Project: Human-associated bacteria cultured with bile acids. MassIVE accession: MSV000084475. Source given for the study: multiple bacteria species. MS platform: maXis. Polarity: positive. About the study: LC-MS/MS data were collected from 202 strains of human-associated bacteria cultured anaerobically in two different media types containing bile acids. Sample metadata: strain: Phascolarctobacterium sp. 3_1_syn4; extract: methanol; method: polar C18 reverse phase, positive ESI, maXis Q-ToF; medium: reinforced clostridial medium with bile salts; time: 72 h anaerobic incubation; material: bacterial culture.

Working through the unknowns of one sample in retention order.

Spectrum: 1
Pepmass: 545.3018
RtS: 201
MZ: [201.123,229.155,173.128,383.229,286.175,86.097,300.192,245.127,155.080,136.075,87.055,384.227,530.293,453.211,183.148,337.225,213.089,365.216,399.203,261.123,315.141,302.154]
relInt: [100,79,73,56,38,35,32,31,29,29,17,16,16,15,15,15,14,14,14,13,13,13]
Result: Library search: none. No confident formula. Small ions: 87.055 C3H7N2O+, 86.097 C5H12N+. Possible markers: 86.097 (leucine or isoleucine immonium).

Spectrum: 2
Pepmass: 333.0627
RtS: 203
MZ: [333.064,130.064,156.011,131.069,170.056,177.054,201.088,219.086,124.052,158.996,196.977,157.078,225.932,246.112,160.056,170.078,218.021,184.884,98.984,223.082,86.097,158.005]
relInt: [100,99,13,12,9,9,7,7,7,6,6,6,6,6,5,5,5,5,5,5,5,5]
label: ["C12H14N4NaO4S+ (precursor)","C9H8N+","C6H6NO2S+",null,"C6H8N3O3+","C10H9O3+",null,"C8H12N4NaO2+",null,null,null,null,null,null,null,null,null,null,null,"C9H11N4O3+",null,null]
Result: [M+Na]+ of C12H14N4O4S; probably Sulfadimethoxine, COc1cc(NS(=O)(=O)c2ccc(N)cc2)nc(OC)n1 or a near isomer. Another ion of the same compound would help confirm this.

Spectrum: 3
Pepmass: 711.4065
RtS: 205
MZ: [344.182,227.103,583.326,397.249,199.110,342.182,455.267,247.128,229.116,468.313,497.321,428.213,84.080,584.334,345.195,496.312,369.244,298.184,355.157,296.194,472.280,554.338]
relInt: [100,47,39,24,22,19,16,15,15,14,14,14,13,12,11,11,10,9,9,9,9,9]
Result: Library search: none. No confident formula. Small ions: 84.080 C5H10N+.

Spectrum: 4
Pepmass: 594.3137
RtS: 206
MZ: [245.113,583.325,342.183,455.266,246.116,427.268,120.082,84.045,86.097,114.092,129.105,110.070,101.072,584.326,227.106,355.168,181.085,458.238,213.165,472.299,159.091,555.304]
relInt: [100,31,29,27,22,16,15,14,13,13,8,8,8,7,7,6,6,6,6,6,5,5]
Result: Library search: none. No confident formula. Small ions: 159.091 C10H11N2+, 120.082 C8H10N+, 114.092 C6H12NO+, 101.072 C4H9N2O+, 86.097 C5H12N+, 84.045 C4H6NO+.

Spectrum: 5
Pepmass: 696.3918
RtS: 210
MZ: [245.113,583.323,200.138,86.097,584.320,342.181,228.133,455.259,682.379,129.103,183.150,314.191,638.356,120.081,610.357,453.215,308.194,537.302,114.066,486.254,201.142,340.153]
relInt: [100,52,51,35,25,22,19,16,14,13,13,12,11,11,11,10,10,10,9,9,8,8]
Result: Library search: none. No confident formula. Small ions: 129.103 C6H13N2O+, 120.081 C8H10N+, 114.066 C4H8N3O+, 86.097 C5H12N+. Possible markers: 86.097 (leucine or isoleucine immonium).

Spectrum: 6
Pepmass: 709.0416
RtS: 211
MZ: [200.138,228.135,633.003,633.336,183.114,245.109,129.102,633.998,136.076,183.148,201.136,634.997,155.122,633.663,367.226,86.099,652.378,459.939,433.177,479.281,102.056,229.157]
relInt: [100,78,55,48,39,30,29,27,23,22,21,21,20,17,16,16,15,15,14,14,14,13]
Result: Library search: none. No confident formula. Small ions: 136.076 C8H10NO+, 102.056 C4H8NO2+. Possible markers: 136.076 (tyrosine immonium).

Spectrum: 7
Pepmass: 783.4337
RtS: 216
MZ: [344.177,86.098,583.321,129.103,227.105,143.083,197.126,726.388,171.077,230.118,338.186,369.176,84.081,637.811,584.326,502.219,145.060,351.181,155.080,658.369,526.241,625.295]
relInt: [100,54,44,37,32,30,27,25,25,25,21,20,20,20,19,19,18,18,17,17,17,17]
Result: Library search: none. No confident formula. Small ions: 145.060 C5H9N2O3+, 129.103 C6H13N2O+, 84.081 C5H10N+. Possible markers: 84.081 (lysine or pipecolate immonium).

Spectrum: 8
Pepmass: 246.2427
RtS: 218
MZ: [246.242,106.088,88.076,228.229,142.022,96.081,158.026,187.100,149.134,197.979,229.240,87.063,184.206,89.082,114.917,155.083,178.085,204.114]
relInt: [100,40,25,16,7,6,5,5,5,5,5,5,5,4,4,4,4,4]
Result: Ion formula probably C14H32NO2+.

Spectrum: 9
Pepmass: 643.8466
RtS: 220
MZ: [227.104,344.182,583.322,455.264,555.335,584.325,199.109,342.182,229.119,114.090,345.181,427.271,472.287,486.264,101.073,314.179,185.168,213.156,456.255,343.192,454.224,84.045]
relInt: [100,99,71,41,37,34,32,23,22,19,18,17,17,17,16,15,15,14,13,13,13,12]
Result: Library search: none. No confident formula. Small ions: 84.045 C4H6NO+.

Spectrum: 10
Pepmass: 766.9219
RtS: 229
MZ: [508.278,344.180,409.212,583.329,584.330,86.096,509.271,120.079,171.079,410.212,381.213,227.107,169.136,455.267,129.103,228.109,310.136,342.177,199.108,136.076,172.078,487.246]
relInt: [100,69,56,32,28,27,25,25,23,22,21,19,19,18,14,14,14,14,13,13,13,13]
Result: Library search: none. No confident formula. Small ions: 136.076 C8H10NO+, 129.103 C6H13N2O+, 86.096 C5H12N+. Possible markers: 86.096 (leucine or isoleucine immonium).

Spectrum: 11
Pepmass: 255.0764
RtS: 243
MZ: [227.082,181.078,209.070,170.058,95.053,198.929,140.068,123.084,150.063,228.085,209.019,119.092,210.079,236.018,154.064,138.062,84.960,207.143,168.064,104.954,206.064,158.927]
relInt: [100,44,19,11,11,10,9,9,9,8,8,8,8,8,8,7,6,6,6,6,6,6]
label: ["C13H11N2O2+ loss of CO",null,"C13H9N2O+ loss of CH2O2",null,null,null,null,null,null,null,null,null,null,null,"C11H8N+",null,null,null,null,null,null,null]
Result: Ion C14H11N2O3+, likely [M+H]+ of C14H10N2O3; structure open.

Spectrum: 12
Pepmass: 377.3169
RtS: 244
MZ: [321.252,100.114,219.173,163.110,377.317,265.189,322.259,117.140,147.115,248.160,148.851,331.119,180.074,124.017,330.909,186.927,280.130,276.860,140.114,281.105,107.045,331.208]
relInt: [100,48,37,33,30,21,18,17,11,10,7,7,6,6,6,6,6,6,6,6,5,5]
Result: Composition C23H41N2O2+; not identified further. A better scan would help confirm this.

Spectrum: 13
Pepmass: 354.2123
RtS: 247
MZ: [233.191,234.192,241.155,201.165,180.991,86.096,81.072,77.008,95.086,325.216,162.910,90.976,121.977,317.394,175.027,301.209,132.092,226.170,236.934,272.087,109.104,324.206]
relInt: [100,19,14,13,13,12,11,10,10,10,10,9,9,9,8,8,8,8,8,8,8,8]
label: ["C16H25O+",null,null,null,null,"C5H12N+",null,null,"C7H11+",null,null,null,null,null,null,null,null,null,null,null,null,null]
Result: Ion formula probably C19H32NO3S+. A better scan would help confirm this.

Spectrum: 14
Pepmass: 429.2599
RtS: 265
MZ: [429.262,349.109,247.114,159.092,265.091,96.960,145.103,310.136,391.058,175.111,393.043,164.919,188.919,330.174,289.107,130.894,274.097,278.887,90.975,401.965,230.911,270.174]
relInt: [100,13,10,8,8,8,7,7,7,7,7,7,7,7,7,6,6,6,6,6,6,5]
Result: Ion formula probably C24H38NaO5+. A better scan would help confirm this.

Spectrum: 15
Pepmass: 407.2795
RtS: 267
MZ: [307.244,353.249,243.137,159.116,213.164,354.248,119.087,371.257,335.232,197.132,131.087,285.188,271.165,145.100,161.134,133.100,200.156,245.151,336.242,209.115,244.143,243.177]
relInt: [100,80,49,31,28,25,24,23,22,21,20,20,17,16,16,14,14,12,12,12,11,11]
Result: Composition C24H39O5+; not identified further. A better scan would help confirm this.

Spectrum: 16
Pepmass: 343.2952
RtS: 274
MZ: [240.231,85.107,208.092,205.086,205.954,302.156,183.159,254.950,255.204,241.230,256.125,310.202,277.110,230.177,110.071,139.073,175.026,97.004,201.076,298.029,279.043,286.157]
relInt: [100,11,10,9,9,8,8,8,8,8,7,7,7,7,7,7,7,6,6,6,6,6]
label: ["C15H30NO+",null,null,null,null,null,null,null,null,null,null,null,null,null,null,null,null,null,null,null,null,null]
Result: Ion formula probably C19H39N2O3+. Class: Carboxylic acids and derivatives.

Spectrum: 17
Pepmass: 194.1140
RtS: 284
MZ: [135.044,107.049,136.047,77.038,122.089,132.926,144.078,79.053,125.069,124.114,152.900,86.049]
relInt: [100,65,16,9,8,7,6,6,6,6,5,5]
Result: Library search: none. No confident formula.

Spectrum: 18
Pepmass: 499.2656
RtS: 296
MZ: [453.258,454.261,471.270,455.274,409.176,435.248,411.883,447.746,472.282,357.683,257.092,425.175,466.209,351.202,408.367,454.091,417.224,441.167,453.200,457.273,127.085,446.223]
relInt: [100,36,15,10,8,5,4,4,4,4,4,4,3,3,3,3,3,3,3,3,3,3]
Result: Ion formula probably C27H40NaO7+. A better scan would help confirm this.

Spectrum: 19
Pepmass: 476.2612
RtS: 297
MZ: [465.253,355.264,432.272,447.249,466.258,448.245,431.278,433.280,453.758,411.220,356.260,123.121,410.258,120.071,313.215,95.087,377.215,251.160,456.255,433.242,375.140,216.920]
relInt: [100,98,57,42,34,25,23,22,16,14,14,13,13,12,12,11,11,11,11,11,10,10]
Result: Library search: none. No confident formula. Neutral losses: HF to 456.255, CO2 to 432.272.

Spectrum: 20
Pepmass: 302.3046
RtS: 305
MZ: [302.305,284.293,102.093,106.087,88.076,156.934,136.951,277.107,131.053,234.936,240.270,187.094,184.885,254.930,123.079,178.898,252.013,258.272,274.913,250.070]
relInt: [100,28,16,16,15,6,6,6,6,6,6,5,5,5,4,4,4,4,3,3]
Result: Composition C18H40NO2+; not identified further.

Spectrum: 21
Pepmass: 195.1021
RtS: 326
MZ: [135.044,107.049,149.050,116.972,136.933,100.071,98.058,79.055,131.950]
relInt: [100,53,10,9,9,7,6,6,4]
label: ["C8H7O2+ loss of C3H8O","C7H7O+ loss of C4H8O2",null,null,null,null,null,null,null]
Result: Ion C11H15O3+, likely [M+H]+ of C11H14O3; structure open. A better scan would help confirm this.

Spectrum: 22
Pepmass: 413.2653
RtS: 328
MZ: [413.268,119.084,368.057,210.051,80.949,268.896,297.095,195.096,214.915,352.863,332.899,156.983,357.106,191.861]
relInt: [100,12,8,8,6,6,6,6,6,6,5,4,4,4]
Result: Ion formula probably C24H38NaO4+. A better scan would help confirm this.
